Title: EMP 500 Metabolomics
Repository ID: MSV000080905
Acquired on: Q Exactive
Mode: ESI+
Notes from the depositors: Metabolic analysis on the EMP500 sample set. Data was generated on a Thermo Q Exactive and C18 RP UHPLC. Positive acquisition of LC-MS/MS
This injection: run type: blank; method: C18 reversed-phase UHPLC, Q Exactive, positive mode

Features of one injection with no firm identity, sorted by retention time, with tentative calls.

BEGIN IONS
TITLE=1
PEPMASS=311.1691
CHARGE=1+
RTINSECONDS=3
73.029 78 C3H5O2+
87.044 3
89.060 100 C4H9O2+ from *CCOCCO
133.086 45
177.112 9 C8H17O4+ from *CCOCCOCCOCCO
239.149 2
283.175 7 C12H27O7+
END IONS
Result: Likely O=COCCOCCOCCOCCOCCOCCO (C13H26O8, [M+H]+). Likely class: Carboxylic acids and derivatives. Confidence 0.71.
Structure candidates for C13H26O8 [M+H]+, most likely first: O=COCCOCCOCCOCCOCCOCCO (0.71) | O=C(O)CCOCCOCCOCCOCCOCCO (0.03) | none of these (0.26)

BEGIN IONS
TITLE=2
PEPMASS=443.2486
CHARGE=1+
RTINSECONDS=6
73.029 100 C3H5O2+
87.044 9 C4H7O2+
89.060 88 C4H9O2+
90.063 2
117.055 2
131.070 2
133.086 47
177.112 9 C8H17O4+
205.107 2
END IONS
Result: Likely formula C19H38O11 ([M+H]+, ion C19H39O11+). Confidence 0.76.
Structure candidates for C19H38O11 [M+H]+, most likely first: O=COCCOCCOCCOCCOCCOCCOCCOCCOCCO (in silico) (0.17) | O=C(O)CCOCCOCCOCCOCCOCCOCCOCCOCCO (0.05) | none of these (0.78)

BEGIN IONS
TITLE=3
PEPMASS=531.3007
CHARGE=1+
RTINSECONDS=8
73.029 100 C3H5O2+
87.044 8 C4H7O2+
89.060 70 C4H9O2+
117.055 2
133.086 36
177.112 3
END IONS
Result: Tentative composition C23H47O13+. Confidence 0.70.
Structure candidates for C23H46O13 [M+H]+, most likely first: O=C(O)CCOCCOCCOCCOCCOCCOCCOCCOCCOCCOCCO (0.11) | O=COCCOCCOCCOCCOCCOCCOCCOCCOCCOCCOCCO (in silico) (0.07) | COC(=O)COCCOCCOCCOCCOCCOCCOCCOCCOCCOCCO (0.06) | none of these (0.76)

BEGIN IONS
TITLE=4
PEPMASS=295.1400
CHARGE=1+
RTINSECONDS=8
59.050 4 C3H7O+
68.883 3
73.029 100 C3H5O2+
74.097 29
80.948 6
84.960 8
87.044 20 C4H7O2+
89.060 42 C4H9O2+
133.086 29
197.891 4
231.853 4
239.150 8 C10H23O6+
243.852 12
244.886 13
253.880 38
269.892 4
271.847 15
272.849 4
END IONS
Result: Tentative composition C12H23O8+. The call may need more than this one scan. Confidence 0.55.

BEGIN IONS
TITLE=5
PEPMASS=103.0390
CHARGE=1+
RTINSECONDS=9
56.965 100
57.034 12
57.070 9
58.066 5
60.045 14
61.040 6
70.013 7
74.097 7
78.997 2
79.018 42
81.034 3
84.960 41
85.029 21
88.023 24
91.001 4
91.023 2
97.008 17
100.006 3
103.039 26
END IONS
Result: Tentative composition C4H7O3+. Some main peaks are unassigned, so the spectrum may be mixed.

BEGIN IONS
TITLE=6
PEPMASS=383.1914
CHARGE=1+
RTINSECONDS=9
64.095 3
73.029 100 C3H5O2+
74.097 13
87.044 14 C4H7O2+
89.060 50 C4H9O2+
133.086 22
208.213 4
238.947 3
374.913 4
END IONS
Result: Tentative composition C16H31O10+. Confidence 0.62.
Structure candidates for C16H30O10 [M+H]+, most likely first: O=C(O)CCOCCOCCOCCOCCOCCOCCC(=O)O (0.11) | O=COCCOCCOCCOCCOCCOCCOCCOC=O (in silico) (0.05) | none of these (0.84)

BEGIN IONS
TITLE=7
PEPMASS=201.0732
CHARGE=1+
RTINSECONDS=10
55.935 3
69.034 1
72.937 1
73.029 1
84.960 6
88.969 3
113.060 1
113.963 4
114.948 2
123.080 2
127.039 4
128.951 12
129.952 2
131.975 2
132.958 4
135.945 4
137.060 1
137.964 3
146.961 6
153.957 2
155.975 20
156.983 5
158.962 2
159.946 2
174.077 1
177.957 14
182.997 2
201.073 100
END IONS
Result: Likely inorganic or metal-containing ion. Confidence 0.80.

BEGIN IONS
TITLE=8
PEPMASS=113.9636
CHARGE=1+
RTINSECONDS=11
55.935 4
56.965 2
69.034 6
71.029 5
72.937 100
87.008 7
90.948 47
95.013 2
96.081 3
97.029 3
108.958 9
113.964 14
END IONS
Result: Likely iron adduct ion: FeC2H4NO+. Confidence 0.97.

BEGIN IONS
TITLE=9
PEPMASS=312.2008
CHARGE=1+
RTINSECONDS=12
73.029 99 C3H5O2+
74.032 6
87.044 6 C4H7O2+
89.060 100 C4H9O2+
90.063 8
107.071 3
117.055 3
133.086 53
134.089 6
177.112 8 C8H17O4+
239.149 29 C10H23O6+
267.142 6 C11H23O7+
283.175 5 C12H27O7+
312.200 4 precursor
END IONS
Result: Tentative composition C13H30NO7+. The call may need more than this one scan. Confidence 0.61.
Structure candidates for C13H26O7 [M+NH4]+, most likely first: CCOC(=O)CCOCCOCCOCCOCCO (0.07) | CC(=O)COCCOCCOCCOCCOCCO (0.07) | CCC(=O)OCCOCCOCCOCCOCCO (in silico) (0.05) | OCCOCCOCCOCCOCCOCC1CO1 (0.04) | none of these (0.77)

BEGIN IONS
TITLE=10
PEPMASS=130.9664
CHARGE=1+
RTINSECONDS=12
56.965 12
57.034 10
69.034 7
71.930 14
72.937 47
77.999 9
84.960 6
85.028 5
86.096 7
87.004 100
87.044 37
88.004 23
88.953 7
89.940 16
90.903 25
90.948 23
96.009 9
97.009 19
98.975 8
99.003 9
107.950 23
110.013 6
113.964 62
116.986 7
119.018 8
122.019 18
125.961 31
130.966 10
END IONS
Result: Likely iron adduct ion: FeC2H5NO2+. Confidence 0.97.

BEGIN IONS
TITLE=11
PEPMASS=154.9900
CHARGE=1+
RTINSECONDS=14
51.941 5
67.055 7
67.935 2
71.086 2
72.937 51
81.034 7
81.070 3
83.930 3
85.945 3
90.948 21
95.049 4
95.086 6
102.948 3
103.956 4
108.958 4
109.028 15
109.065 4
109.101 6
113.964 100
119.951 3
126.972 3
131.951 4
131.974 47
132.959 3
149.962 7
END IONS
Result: Likely inorganic or metal-containing ion. Confidence 0.80.

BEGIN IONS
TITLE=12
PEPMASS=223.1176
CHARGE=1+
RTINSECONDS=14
73.029 100 C3H5O2+
89.060 53 C4H9O2+
107.070 4 C4H11O3+
133.086 20
137.964 2
151.096 3
155.975 9
156.983 4
177.956 7
195.123 9 C8H19O5+
200.972 8
END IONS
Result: Tentatively 2-[2-[2-(2-hydroxyethoxy)ethoxy]ethoxy]ethyl formate, O=COCCOCCOCCOCCO or a related isomer (C9H18O6, [M+H]+). Likely class: Carboxylic acids and derivatives. Confidence 0.52.
Structure candidates for C9H18O6 [M+H]+, most likely first: 2-[2-[2-(2-hydroxyethoxy)ethoxy]ethoxy]ethyl formate, O=COCCOCCOCCOCCO (0.44) | none of these (0.56)

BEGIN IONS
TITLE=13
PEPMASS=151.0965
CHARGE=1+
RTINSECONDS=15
56.965 4
57.034 3
73.029 3
74.931 4
82.014 3
86.060 5
86.993 2
89.060 100 C4H9O2+
92.900 5
96.015 3
98.975 3
99.003 4
100.024 16
101.007 2
105.003 8
107.070 4
110.013 3
118.035 5
119.018 8
122.019 11
123.080 4
128.019 30
132.004 3
132.066 4
133.086 2
133.927 3
146.030 5
151.096 3 precursor
END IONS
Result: Tentatively Triethylene glycol, OCCOCCOCCO or a related isomer (C6H14O4, [M+H]+). Confidence 0.51.
Structure candidates for C6H14O4 [M+H]+, most likely first: Triethylene glycol, OCCOCCOCCO (0.47) | none of these (0.53)

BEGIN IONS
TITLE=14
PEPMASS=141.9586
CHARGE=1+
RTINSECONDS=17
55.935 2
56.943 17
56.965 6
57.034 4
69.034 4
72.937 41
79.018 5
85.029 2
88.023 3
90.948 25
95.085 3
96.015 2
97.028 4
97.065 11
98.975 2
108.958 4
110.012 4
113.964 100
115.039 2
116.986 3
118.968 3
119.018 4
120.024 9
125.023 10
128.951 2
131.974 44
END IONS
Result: Likely inorganic or metal-containing ion. Confidence 0.80.

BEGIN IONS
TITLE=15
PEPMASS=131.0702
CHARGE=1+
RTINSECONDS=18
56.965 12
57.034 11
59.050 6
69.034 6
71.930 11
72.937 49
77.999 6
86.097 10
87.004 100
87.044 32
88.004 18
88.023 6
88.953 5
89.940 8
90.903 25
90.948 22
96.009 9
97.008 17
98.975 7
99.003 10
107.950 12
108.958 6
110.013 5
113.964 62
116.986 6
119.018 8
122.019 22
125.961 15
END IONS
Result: Tentative composition C6H11O3+. This scan alone may not settle the call. Some main peaks are unassigned, so the spectrum may be mixed.

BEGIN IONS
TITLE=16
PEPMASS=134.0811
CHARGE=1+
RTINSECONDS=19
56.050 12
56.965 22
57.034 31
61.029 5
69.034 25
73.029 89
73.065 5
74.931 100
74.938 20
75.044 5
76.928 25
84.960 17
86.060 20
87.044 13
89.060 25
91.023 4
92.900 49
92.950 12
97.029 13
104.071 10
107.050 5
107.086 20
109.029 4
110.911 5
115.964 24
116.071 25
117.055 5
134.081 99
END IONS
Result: Composition C5H12NO3+; not identified further.

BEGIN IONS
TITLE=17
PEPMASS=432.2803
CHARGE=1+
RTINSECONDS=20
87.044 5 C4H7O2+
89.060 100 C4H9O2+ from *CCOCCO
133.086 63
177.112 18 C8H17O4+ from *CCOCCOCCOCCO
221.138 2
415.254 15 C18H39O10+
END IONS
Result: Likely Nonaethylene glycol, OCCOCCOCCOCCOCCOCCOCCOCCOCCO (C18H38O10, [M+NH4]+). Likely class: Organooxygen compounds. Confidence 0.88.
Structure candidates for C18H38O10 [M+NH4]+, most likely first: Nonaethylene glycol, OCCOCCOCCOCCOCCOCCOCCOCCOCCO (0.88) | none of these (0.12)

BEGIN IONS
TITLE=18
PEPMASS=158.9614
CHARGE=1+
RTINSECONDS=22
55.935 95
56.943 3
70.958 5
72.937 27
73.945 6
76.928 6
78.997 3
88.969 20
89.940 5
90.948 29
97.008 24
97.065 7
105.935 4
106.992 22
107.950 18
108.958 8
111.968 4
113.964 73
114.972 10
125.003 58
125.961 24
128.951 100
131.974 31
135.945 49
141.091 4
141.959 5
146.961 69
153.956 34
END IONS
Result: Likely inorganic or metal-containing ion. Confidence 0.80.

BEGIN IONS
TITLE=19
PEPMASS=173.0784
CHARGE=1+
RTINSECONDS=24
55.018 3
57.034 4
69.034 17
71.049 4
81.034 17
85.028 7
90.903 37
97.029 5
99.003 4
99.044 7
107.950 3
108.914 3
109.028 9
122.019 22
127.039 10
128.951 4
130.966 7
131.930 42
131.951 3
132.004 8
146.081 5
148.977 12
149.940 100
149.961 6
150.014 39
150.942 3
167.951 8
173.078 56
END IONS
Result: Tentative composition C6H14NaO4+. Some main peaks are unassigned, so the spectrum may be mixed.
